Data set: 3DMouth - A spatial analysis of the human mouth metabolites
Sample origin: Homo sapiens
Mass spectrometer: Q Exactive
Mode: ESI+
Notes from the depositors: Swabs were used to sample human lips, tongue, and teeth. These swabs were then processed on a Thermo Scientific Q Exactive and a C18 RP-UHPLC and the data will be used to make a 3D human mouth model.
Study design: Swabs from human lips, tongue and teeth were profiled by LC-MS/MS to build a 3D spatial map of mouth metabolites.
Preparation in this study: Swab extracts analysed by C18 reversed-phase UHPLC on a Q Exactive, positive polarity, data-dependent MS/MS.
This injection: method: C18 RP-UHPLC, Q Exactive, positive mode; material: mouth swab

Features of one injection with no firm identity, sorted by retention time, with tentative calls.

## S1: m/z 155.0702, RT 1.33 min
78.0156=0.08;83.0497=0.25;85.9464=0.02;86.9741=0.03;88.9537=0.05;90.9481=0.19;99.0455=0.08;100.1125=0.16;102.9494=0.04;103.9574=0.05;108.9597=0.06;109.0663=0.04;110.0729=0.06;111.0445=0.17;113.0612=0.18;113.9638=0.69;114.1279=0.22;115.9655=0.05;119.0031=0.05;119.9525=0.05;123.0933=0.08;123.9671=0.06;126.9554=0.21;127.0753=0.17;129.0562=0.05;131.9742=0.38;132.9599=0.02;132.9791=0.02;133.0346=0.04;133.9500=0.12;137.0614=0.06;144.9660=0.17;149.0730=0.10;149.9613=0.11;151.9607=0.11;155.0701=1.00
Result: Tentative composition C8H11O3+. Possibly formed in the source. Much of the strong signal is not assigned to this ion.

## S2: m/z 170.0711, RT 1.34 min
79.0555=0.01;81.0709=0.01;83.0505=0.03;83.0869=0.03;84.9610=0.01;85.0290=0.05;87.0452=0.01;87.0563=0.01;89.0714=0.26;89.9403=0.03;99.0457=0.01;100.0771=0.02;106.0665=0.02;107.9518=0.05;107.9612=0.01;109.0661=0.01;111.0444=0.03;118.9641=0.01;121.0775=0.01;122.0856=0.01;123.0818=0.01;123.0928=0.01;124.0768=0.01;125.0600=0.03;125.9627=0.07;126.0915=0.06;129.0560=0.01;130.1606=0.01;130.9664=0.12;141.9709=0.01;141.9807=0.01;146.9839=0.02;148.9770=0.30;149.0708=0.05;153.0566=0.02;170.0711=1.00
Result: Fragments with one fitting formula: 106.0665 C7H8N+, 100.0771 C5H10NO+, 89.0714 C3H9N2O+.

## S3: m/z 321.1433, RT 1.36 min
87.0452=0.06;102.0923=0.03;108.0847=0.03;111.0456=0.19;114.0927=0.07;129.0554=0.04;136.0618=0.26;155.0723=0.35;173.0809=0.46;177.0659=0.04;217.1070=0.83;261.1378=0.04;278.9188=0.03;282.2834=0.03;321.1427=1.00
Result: Fragments with one fitting formula: 114.0927 C6H12NO+, 87.0452 C4H7O2+. Tentative formulas, best first: C16H21N2O5+ (score 0.29, explains 80%).

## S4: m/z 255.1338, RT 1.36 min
89.0602=0.17 C4H9O2+;106.0654=0.02;107.0705=0.17 C4H11O3+;121.0761=0.05 C7H9N2+;124.0758=0.02;134.0474=0.01;149.0709=1.00 C8H9N2O+;150.0745=0.10;167.0813=0.04;193.0970=0.34 C10H13N2O2+ (loss of C2H6O2);194.1004=0.05;255.1331=0.01 C12H19N2O4+ (precursor)
Result: [M+H]+ of C12H18N2O4; a weak lead is Cc1ccc(NC(=O)OCCOCCO)cc1N or something close to it. Likely class: Benzene and substituted derivatives. (p = 0.51).
Structure candidates for C12H18N2O4 [M+H]+, most likely first: Cc1ccc(NC(=O)OCCOCCO)cc1N 0.39 | Cc1ccc(N)cc1NC(=O)OCCOCCO 0.21 | Cc1c(N)cccc1NC(=O)OCCOCCO 0.15 | not listed 0.25

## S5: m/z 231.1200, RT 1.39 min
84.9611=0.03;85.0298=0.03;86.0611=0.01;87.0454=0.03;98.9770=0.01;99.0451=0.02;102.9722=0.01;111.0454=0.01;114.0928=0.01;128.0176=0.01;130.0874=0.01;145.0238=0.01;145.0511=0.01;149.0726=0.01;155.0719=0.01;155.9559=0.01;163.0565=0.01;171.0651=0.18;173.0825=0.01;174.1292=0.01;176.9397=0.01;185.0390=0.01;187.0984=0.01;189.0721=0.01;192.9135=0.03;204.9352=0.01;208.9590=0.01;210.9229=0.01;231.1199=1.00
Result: Composition C9H20NaO5+; not identified further. Another ion of the same compound would help confirm this.

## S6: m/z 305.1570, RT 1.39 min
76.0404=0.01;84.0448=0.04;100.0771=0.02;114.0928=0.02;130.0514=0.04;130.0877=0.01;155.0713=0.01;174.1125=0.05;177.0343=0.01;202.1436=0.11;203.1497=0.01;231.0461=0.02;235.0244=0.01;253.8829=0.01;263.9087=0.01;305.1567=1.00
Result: Tentative composition C12H26NaO7+. This scan alone may not settle the call.

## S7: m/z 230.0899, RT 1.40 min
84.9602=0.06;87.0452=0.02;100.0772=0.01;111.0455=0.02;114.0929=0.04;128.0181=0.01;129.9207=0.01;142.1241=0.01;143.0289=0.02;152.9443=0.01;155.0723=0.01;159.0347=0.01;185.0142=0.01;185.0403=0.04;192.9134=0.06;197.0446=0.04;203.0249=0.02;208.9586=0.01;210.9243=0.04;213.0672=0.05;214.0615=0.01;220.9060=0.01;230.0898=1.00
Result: Composition C10H13N3NaO2+; not identified further. Another ion of the same compound would help confirm this.

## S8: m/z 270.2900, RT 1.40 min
84.9603=0.01;100.1123=0.03;114.0915=0.59;114.1279=0.04;115.0949=0.04;123.0917=0.07;140.1071=0.02;156.1746=1.00 C10H22N+;157.1780=0.13;186.2217=0.03;192.9100=0.01;203.0227=0.02;247.0480=0.02;270.2925=0.01 C16H36N3+ (precursor)
Result: Tentative composition C16H36N3+. (p = 0.61)
